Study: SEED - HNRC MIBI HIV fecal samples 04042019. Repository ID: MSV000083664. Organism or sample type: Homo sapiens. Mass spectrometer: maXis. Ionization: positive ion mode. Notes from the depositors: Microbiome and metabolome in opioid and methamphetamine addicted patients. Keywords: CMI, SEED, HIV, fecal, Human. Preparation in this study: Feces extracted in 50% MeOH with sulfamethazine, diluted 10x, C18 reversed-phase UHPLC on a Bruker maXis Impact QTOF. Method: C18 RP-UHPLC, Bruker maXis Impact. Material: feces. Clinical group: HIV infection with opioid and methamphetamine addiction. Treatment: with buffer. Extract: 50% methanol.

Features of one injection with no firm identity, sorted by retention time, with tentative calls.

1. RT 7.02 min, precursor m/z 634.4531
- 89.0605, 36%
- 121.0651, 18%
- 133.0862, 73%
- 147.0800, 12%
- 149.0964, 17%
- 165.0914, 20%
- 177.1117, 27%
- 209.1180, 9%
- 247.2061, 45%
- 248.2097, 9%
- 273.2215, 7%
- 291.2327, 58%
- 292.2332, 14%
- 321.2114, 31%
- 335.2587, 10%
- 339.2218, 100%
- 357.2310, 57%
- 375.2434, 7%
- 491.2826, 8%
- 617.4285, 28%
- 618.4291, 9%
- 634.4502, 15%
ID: Composition C33H64NO10+; not identified further.
Peaks:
634.4502 C33H64NO10+ (precursor)
617.4285 C33H61O10+ (loss of NH3)
335.2587 C21H35O3+
291.2327 C19H31O2+
273.2215 C19H29O+
247.2061 C17H27O+
209.1180 C12H17O3+
177.1117 C8H17O4+
165.0914 C10H13O2+
149.0964 C10H13O+
147.0800 C10H11O+
133.0862 C6H13O3+
121.0651 C8H9O+
89.0605 C4H9O2+

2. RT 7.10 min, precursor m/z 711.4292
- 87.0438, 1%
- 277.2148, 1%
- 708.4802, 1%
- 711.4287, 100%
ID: Composition C36H64NaO12+; not identified further. Another ion of the same compound would help confirm this.

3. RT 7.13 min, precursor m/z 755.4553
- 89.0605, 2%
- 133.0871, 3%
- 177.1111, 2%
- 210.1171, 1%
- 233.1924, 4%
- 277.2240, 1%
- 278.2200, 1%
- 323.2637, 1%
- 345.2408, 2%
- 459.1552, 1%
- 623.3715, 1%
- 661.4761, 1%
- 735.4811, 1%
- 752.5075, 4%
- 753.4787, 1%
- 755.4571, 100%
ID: Composition C38H68NaO13+; not identified further. Another ion of the same compound would help confirm this.

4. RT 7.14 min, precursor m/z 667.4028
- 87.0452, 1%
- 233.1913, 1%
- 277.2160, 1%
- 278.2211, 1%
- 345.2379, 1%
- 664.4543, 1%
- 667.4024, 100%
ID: Composition C34H60NaO11+; not identified further. Another ion of the same compound would help confirm this.

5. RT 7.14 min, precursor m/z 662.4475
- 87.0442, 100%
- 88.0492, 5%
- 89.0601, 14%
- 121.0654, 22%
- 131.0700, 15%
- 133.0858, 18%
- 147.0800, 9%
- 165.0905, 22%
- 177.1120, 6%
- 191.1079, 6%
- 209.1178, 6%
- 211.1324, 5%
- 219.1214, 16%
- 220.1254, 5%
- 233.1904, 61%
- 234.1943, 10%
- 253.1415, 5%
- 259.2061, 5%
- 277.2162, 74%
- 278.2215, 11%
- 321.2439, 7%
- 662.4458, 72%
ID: Tentatively CCCCCCCCc1ccc(OCCOCCOCCOCCOCCOCCOCCOCCOCCOC(C)=O)cc1 or a related isomer (C34H60O11, [M+NH4]+).
Peaks:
662.4458 C34H64NO11+ (precursor)
321.2439 C20H33O3+
277.2162 C18H29O2+
259.2061 C18H27O+
233.1904 C16H25O+
211.1324 C12H19O3+
209.1178 C12H17O3+
191.1079 C12H15O2+
177.1120 C8H17O4+
165.0905 C10H13O2+
147.0800 C10H11O+
133.0858 C6H13O3+
131.0700 C6H11O3+
121.0654 C8H9O+
89.0601 C4H9O2+
87.0442 C4H7O2+
Candidates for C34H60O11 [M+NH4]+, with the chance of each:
0.22 CCCCCCCCc1ccc(OCCOCCOCCOCCOCCOCCOCCOCCOCCOC(C)=O)cc1
0.06 CC(=O)OCCOCCOCCOCCOCCOCCOCCOCCOCCOc1ccc(C(C)(C)CC(C)(C)C)cc1 (in silico)
0.72 other

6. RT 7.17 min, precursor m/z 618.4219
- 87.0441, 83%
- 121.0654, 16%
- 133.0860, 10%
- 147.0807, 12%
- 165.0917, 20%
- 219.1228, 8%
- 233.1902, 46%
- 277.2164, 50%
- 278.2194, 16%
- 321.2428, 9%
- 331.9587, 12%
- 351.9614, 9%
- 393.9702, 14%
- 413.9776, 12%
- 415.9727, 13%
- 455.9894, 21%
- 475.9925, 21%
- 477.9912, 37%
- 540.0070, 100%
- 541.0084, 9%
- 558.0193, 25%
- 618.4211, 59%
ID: Composition C32H60NO10+; not identified further.

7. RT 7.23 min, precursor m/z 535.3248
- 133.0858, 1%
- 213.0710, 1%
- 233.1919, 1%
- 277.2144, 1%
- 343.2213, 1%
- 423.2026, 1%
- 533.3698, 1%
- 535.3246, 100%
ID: Best ion formula, uncertain: C28H48NaO8+. This scan alone may not settle the call.

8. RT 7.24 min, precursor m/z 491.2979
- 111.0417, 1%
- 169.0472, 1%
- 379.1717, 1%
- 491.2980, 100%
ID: Best ion formula, uncertain: C26H44NaO7+.
Peaks:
491.2980 C26H44NaO7+ (precursor)
169.0472 C6H10NaO4+
111.0417 C4H8NaO2+
Candidates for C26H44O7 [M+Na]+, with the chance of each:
0.11 simplexin B, CCCC(=O)OC1(C)CCC(O)C(C)(O)CC2OC1C1C(C(C)C)CCC(C)(OC(C)=O)C21
0.89 other

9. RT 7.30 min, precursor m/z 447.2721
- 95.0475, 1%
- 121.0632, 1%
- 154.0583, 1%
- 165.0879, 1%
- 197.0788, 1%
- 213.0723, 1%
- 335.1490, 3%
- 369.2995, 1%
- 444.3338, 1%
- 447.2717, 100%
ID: Best ion formula, uncertain: C24H40NaO6+.

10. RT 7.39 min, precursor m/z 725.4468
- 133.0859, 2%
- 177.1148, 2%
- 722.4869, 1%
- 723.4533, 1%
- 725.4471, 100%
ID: Composition C37H66NaO12+; not identified further. Another ion of the same compound would help confirm this.

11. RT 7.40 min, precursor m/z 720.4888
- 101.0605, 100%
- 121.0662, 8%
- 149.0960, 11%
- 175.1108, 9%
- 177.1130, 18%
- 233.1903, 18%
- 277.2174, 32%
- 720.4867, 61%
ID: C37H70NO12+; most likely C37H66O12 as [M+NH4]+. No structure assigned. This scan alone may not settle the call.
Peaks:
720.4867 C37H70NO12+ (precursor)
277.2174 C18H29O2+
233.1903 C16H25O+
177.1130 C8H17O4+
149.0960 C10H13O+
101.0605 C5H9O2+
Candidates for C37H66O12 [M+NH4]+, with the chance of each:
0.13 CCCCCCCCc1ccc(OCCOCCOCCOCCOCCOCCOCCOCCOCCOCCOC(=O)CC)cc1 (in silico)
0.05 CCC(=O)OCCOCCOCCOCCOCCOCCOCCOCCOCCOCCOc1ccc(C(C)(C)CC(C)(C)C)cc1 (in silico)
0.04 CCCCCCCCc1ccc(OCCOCCOCCOCCOCCOCCOCCOCCOCCOCCC(=O)OCC)cc1
0.78 other

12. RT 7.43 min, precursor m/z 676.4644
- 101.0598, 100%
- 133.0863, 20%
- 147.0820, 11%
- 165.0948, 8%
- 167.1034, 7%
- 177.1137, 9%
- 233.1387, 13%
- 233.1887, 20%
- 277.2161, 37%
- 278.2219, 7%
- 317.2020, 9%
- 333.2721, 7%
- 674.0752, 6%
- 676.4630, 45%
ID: Small ions: 133.0863 C6H13O3+, 101.0598 C5H9O2+. Commonly read as 133.0863 (polyethylene glycol unit), though other structures fit. Formula: undetermined. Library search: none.

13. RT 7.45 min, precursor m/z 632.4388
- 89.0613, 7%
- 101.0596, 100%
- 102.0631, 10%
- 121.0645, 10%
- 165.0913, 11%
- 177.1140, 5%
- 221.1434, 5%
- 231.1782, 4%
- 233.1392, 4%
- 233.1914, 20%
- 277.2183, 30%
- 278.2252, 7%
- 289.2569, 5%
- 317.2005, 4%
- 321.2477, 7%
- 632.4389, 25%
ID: Tentatively CCCCCCCCc1ccc(OCCOCCOCCOCCOCCOCCOCCOCCC(=O)OCC)cc1 or a related isomer (C33H58O10, [M+NH4]+).
Peaks:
632.4389 C33H62NO10+ (precursor)
233.1914 C16H25O+
233.1392 C11H21O5+
165.0913 C10H13O2+
121.0645 C8H9O+
101.0596 C5H9O2+
Candidates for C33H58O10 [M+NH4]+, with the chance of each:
0.08 CCC(=O)OCCOCCOCCOCCOCCOCCOCCOCCOc1ccc(C(C)(C)CC(C)(C)C)cc1 (in silico)
0.03 CCCCCCCCc1ccc(OCCOCCOCCOCCOCCOCCOCCOCCC(=O)OCC)cc1
0.89 other

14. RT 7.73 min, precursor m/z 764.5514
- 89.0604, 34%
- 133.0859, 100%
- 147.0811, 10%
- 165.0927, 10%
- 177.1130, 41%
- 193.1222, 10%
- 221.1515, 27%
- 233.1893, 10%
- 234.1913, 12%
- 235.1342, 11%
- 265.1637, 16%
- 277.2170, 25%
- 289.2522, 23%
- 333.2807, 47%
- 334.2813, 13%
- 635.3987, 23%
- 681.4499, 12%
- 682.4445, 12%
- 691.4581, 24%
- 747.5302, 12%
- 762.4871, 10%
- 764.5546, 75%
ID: C40H78NO12+; most likely C40H74O12 as [M+NH4]+. No structure assigned. Class: Benzene and substituted derivatives.
Peaks:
764.5546 C40H78NO12+ (precursor)
747.5302 C40H75O12+ (loss of NH3)
635.3987 C32H59O12+
333.2807 C22H37O2+
289.2522 C20H33O+
277.2170 C18H29O2+
235.1342 C14H19O3+
193.1222 C12H17O2+
177.1130 C8H17O4+
147.0811 C10H11O+
133.0859 C6H13O3+
89.0604 C4H9O2+

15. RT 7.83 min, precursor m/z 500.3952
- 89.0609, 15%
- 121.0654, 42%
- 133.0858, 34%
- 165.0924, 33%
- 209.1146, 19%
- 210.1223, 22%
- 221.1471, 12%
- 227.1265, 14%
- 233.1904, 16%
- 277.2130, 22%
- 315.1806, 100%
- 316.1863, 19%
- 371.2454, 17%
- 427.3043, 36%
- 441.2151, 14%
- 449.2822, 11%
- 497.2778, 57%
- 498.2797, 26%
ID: C28H54NO6+; most likely C28H50O6 as [M+NH4]+. No structure assigned.

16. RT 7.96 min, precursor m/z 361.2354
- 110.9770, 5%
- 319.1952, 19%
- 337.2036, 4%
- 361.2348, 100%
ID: Best ion formula, uncertain: C20H34NaO4+. This scan alone may not settle the call.

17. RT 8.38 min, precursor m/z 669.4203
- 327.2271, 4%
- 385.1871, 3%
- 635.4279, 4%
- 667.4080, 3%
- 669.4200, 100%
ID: Composition C34H62NaO11+; not identified further. Another ion of the same compound would help confirm this.

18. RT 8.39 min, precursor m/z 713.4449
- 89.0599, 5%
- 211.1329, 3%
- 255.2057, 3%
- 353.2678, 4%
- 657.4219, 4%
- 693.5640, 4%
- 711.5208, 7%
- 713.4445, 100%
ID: Best ion formula, uncertain: C36H66NaO12+. Another ion of the same compound would help confirm this.
Peaks:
713.4445 C36H66NaO12+ (precursor)
211.1329 C12H19O3+
89.0599 C4H9O2+

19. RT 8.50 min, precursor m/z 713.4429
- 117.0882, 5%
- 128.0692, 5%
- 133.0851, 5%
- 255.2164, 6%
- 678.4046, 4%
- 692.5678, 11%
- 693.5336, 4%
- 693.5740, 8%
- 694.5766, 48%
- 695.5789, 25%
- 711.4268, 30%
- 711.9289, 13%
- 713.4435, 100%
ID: Best ion formula, uncertain: C36H66NaO12+. Another ion of the same compound would help confirm this.

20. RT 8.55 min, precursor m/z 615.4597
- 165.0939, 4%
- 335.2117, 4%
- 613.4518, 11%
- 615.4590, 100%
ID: Composition C36H64NaO6+; not identified further. This scan alone may not settle the call.

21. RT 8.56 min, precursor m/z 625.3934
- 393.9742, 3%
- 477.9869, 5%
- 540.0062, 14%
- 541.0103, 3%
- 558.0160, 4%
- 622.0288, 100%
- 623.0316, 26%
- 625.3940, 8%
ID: Best ion formula, uncertain: C34H57O10+. The call may need more than this one scan. Some main peaks are unassigned, so the spectrum may be mixed.

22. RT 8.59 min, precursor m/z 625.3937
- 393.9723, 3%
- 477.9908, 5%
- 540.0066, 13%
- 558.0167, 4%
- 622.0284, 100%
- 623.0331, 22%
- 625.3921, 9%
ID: Best ion formula, uncertain: C34H57O10+. The call may need more than this one scan. Some main peaks are unassigned, so the spectrum may be mixed.
